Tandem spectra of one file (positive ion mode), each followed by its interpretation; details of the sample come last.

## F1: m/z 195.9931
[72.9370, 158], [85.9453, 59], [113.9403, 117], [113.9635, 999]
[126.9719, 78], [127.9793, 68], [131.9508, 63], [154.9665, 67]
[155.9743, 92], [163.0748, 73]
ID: Likely inorganic or metal-containing ion. Retention time: 0.5 min.

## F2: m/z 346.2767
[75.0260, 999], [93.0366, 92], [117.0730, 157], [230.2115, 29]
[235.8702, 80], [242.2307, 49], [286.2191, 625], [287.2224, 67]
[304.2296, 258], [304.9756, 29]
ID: Losses from the precursor: C3H6 to 304.2296. Candidate ion formulas, none certain: C19H40NO2S+ (score 0.31, explains 65%). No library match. Retention time: 0.5 min.

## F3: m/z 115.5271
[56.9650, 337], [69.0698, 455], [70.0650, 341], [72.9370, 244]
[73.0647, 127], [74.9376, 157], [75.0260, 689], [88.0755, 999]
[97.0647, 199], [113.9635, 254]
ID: No formula scored well. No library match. Retention time: 0.5 min.

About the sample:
The study covers: Aspergillaceae sp., Meruliaceae sp.
Acquired on: Q Exactive Plus
Preparation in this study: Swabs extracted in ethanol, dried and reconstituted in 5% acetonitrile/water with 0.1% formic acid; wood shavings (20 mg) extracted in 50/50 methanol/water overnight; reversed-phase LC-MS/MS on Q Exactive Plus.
This injection: extract: 50/50 methanol/water; material: unwetted wood shavings
Project: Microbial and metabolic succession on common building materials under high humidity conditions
